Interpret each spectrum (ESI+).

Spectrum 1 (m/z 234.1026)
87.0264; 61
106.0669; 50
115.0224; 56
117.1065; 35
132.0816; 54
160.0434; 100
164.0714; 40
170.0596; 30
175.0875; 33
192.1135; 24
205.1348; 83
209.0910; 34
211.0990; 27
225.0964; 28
Small ions: 132.0816 C9H10N+. RT 2.8 min.

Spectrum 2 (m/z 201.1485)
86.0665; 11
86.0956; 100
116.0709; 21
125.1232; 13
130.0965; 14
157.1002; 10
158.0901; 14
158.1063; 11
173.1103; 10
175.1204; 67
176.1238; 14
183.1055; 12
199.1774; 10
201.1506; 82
No annotation. RT 2.8 min.

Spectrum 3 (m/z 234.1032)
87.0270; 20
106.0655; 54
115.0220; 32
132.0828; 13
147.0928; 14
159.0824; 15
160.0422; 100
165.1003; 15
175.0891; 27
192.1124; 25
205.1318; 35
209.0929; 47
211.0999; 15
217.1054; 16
Small ions: 106.0655 C7H8N+. RT 2.8 min.

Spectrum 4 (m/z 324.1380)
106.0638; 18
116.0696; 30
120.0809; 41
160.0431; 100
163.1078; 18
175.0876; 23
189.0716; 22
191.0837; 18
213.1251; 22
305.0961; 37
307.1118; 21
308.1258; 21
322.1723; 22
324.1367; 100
Likely formula C15H21N3O3S ([M+H]+, ion C15H22N3O3S+). Class: Carboxylic acids and derivatives. This scan alone may not settle the call. (p = 0.76). RT 2.8 min.
Peak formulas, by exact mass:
  m/z 120.0809 C8H10N+
  m/z 160.0431 C6H10NO2S+
  m/z 163.1078 C6H15N2O3+
  m/z 175.0876 C10H11N2O+
  m/z 213.1251 C13H15N3+•
  m/z 307.1118 C15H19N2O3S+ (loss of NH3)
  m/z 324.1367 C15H22N3O3S+ precursor
Possible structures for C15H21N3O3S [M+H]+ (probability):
  30% CC1(C)SC(CNC(=O)C(N)c2ccccc2)NC1C(=O)O
  3% CC1(C)SC(C(N)C(=O)NCc2ccccc2)NC1C(=O)O
  67% other

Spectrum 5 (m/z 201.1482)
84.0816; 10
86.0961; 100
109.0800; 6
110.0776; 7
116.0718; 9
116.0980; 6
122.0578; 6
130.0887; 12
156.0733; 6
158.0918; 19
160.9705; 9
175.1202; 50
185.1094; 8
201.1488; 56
Small ions: 158.0918 C6H12N3O2+. RT 2.8 min.

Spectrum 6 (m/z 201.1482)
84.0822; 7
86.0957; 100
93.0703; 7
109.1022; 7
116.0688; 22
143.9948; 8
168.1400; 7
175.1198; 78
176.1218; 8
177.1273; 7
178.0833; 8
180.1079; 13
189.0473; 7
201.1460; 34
No confident match or formula. RT 2.8 min.

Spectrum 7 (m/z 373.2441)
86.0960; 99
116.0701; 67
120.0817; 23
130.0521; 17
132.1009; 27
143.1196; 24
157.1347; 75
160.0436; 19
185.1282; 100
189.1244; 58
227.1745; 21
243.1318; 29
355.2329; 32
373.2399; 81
Precursor loses H2O to 355.2329. Small ions: 120.0817 C8H10N+, 116.0701 C5H10NO2+, 86.0960 C5H12N+. Often a marker: 120.0817 (phenylalanine immonium), 86.0960 (leucine or isoleucine immonium); isomers are possible. RT 2.9 min.

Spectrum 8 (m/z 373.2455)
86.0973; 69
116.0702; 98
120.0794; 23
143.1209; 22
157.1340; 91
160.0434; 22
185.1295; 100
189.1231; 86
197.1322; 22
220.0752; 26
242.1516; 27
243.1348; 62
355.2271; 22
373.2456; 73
Ion formula probably C17H33N4O5+. This scan alone may not settle the call. (p = 0.74). RT 2.9 min.
Peak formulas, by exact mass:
  m/z 86.0973 C5H12N+
  m/z 116.0702 C5H10NO2+
  m/z 157.1340 C8H17N2O+
  m/z 185.1295 C9H17N2O2+
  m/z 189.1231 C8H17N2O3+
  m/z 197.1322 C15H17+
  m/z 243.1348 C11H19N2O4+
  m/z 373.2456 C17H33N4O5+ precursor

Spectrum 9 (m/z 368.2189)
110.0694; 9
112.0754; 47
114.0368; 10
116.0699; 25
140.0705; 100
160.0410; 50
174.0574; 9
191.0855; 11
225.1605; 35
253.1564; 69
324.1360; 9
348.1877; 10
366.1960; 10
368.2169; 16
Likely formula C18H29N3O5 ([M+H]+, ion C18H30N3O5+). This scan alone may not settle the call. (p = 0.74). RT 2.9 min.
Peak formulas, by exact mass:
  m/z 112.0754 C6H10NO+
  m/z 116.0699 C5H10NO2+
  m/z 140.0705 C7H10NO2+
  m/z 191.0855 C15H11+
  m/z 225.1605 C12H21N2O2+
  m/z 253.1564 C16H19N3+•
  m/z 368.2169 C18H30N3O5+ precursor
Possible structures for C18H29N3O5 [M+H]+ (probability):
  6% CCC(C)C(NC(=O)C1CCCN1C(C)=O)C(=O)N1CCCC1C(=O)O (in silico)
  4% CC(=O)N1CCCC1C(=O)NC(CC(C)C)C(=O)N1CCCC1C(=O)O (in silico)
  90% other

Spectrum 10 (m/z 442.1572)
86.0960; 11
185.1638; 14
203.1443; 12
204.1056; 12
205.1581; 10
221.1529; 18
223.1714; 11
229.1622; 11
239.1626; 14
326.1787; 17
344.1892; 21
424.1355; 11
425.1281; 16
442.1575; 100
Small ions: 86.0960 C5H12N+. Often a marker: 86.0960 (leucine or isoleucine immonium); isomers are possible. RT 2.9 min.

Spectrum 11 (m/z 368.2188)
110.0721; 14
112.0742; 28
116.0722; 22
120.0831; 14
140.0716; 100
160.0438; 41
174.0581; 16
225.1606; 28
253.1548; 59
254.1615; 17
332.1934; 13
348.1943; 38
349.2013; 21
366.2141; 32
Ion formula probably C18H30N3O5+. (p = 0.58). RT 3.0 min.
Peak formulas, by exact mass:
  m/z 110.0721 C5H8N3+
  m/z 140.0716 C7H10NO2+
  m/z 225.1606 C12H21N2O2+
  m/z 253.1548 C13H21N2O3+
  m/z 254.1615 C13H22N2O3+•
  m/z 349.2013 C18H27N3O4+•

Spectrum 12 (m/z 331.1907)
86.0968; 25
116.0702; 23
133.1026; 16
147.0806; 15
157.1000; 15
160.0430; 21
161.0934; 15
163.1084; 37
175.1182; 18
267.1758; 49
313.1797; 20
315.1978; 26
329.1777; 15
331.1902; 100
Precursor loses H2O to 313.1797, CH2O2 + H2O to 267.1758. Small ions: 116.0702 C5H10NO2+, 86.0968 C5H12N+. Often a marker: 86.0968 (leucine or isoleucine immonium); isomers are possible. RT 3.0 min.

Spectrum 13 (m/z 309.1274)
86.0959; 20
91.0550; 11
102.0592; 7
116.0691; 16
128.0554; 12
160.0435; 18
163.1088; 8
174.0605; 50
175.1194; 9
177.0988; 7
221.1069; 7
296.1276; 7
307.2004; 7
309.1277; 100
Ion formula probably C15H21N2O3S+. RT 3.0 min.

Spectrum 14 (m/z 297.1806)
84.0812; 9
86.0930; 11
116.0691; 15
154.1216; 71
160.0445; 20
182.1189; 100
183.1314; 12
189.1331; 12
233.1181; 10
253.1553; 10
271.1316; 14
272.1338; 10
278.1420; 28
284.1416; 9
Ion formula probably C15H25N2O4+. RT 3.0 min.

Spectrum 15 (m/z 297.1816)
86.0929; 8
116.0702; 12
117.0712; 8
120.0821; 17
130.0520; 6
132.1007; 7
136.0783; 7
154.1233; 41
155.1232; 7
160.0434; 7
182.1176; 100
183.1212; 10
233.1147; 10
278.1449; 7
Likely formula C15H24N2O4 ([M+H]+, ion C15H25N2O4+). This scan alone may not settle the call. (p = 0.75). RT 3.0 min.
Peak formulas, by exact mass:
  m/z 116.0702 C5H10NO2+
  m/z 154.1233 C9H16NO+
  m/z 182.1176 C10H16NO2+

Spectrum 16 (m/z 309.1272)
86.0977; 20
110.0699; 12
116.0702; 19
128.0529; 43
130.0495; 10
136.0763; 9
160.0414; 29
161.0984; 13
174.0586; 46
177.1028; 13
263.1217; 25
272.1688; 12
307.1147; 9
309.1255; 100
Likely benzylpenilloic acid, CC1(C)SC(CNC(=O)Cc2ccccc2)NC1C(=O)O (C15H20N2O3S, [M+H]+). RT 3.0 min.

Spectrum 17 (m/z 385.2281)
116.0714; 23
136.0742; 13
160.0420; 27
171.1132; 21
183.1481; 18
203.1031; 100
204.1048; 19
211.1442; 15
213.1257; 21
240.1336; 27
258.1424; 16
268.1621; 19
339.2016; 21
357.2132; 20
Small ions: 116.0714 C5H10NO2+. RT 3.0 min.

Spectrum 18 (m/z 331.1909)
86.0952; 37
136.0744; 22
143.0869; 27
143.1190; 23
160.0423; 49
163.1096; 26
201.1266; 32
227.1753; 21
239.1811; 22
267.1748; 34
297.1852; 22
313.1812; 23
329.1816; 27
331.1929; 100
Precursor loses H2O to 313.1812, CH2O2 + H2O to 267.1748. RT 3.0 min.

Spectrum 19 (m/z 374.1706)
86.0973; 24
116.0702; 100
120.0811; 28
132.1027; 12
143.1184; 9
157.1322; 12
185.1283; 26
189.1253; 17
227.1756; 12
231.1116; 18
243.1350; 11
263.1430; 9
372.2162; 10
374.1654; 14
Ion formula probably C19H24N3O5+. (p = 0.74). RT 3.0 min.
Peak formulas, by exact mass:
  m/z 86.0973 C5H12N+
  m/z 116.0702 C5H10NO2+
  m/z 120.0811 C8H10N+
  m/z 132.1027 C6H14NO2+
  m/z 143.1184 C7H15N2O+
  m/z 185.1283 C9H17N2O2+
  m/z 189.1253 C11H15N3+•
  m/z 231.1116 C13H15N2O2+
  m/z 243.1350 C11H19N2O4+
Possible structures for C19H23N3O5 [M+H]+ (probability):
  32% O=C1CCC(C(=O)NC(Cc2ccccc2)C(=O)N2CCCC2C(=O)O)N1
  68% other

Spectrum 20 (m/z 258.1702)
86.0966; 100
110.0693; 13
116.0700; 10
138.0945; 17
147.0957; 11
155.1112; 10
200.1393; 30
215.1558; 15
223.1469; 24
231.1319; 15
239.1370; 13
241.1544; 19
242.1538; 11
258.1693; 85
Ion formula probably C13H24NO4+. RT 3.0 min.

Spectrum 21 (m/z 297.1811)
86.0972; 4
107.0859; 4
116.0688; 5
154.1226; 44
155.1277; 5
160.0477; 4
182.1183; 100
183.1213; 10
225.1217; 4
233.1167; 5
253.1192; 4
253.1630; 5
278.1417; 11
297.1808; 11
Likely formula C15H24N2O4 ([M+H]+, ion C15H25N2O4+). This scan alone may not settle the call. (p = 0.76). RT 3.0 min.
Peak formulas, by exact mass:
  m/z 86.0972 C5H12N+
  m/z 107.0859 C8H11+
  m/z 154.1226 C9H16NO+
  m/z 182.1183 C10H16NO2+
  m/z 233.1167 C14H17O3+ (loss of CH8N2O)
  m/z 297.1808 C15H25N2O4+ precursor

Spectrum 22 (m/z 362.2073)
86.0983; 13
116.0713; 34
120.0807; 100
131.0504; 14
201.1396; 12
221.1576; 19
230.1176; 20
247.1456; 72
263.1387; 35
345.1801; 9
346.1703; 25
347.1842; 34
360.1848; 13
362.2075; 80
Tentatively Val-Phe-Pro, CC(C)C(N)C(=O)NC(Cc1ccccc1)C(=O)N1CCCC1C(=O)O or a related isomer (C19H27N3O4, [M+H]+). Class: Carboxylic acids and derivatives. (p = 0.51). RT 3.0 min.
Peak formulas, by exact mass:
  m/z 116.0713 C5H10NO2+
  m/z 120.0807 C8H10N+
  m/z 201.1396 C13H17N2+
  m/z 230.1176 C14H16NO2+
  m/z 247.1456 C14H19N2O2+
  m/z 263.1387 C14H19N2O3+ (loss of C5H9NO)
  m/z 345.1801 C19H25N2O4+ (loss of NH3)
  m/z 347.1842 C18H25N3O4+•
  m/z 362.2075 C19H28N3O4+ precursor

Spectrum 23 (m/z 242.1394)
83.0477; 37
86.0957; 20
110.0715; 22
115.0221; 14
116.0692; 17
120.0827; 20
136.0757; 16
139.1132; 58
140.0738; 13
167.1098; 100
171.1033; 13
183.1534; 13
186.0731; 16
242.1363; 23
Small ions: 86.0957 C5H12N+. Often a marker: 86.0957 (leucine or isoleucine immonium); isomers are possible. RT 3.0 min.

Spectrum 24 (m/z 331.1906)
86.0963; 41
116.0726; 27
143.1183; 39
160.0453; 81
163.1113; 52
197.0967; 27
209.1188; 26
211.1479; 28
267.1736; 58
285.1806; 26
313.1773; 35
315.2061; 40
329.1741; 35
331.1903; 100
Precursor loses CH2O2 + H2O to 267.1736. Small ions: 143.1183 C7H15N2O+, 86.0963 C5H12N+. Often a marker: 86.0963 (leucine or isoleucine immonium); isomers are possible. RT 3.0 min.

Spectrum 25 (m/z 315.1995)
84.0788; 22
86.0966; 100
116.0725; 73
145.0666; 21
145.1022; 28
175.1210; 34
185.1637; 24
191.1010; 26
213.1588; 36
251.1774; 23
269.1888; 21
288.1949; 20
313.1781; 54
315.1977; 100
Small ions: 86.0966 C5H12N+. Often a marker: 86.0966 (leucine or isoleucine immonium); isomers are possible. RT 3.0 min.

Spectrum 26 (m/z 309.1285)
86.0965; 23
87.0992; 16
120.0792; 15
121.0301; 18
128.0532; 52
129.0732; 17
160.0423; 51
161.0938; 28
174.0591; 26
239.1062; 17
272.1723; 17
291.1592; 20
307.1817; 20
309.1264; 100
Ion formula probably C15H21N2O3S+. This scan alone may not settle the call. RT 3.0 min.

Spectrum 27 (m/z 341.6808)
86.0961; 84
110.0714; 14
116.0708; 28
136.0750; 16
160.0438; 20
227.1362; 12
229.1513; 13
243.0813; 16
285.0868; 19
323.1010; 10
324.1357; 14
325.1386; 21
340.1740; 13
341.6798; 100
Small ions: 116.0708 C5H10NO2+, 86.0961 C5H12N+. Often a marker: 86.0961 (leucine or isoleucine immonium); isomers are possible. RT 3.0 min.

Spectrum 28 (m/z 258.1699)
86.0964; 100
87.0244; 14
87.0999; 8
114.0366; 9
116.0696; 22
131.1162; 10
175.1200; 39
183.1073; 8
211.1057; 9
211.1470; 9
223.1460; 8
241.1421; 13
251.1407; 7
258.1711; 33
Ion formula probably C13H24NO4+. Class: Carboxylic acids and derivatives. (p = 0.83). RT 3.0 min.
Peak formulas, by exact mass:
  m/z 86.0964 C5H12N+
  m/z 116.0696 C5H10NO2+
  m/z 241.1421 C13H21O4+ (loss of NH3)
  m/z 258.1711 C13H24NO4+ precursor

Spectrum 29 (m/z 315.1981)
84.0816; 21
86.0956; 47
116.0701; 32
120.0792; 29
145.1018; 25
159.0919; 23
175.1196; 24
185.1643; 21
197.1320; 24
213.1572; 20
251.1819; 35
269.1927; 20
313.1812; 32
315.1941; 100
Precursor loses CH2O2 to 269.1927, CH2O2 + H2O to 251.1819. Small ions: 116.0701 C5H10NO2+, 86.0956 C5H12N+, 84.0816 C5H10N+. Often a marker: 86.0956 (leucine or isoleucine immonium), 84.0816 (lysine or pipecolate immonium); isomers are possible. RT 3.0 min.

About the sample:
Organism or sample type: Mus musculus
Instrument: maXis
Preparation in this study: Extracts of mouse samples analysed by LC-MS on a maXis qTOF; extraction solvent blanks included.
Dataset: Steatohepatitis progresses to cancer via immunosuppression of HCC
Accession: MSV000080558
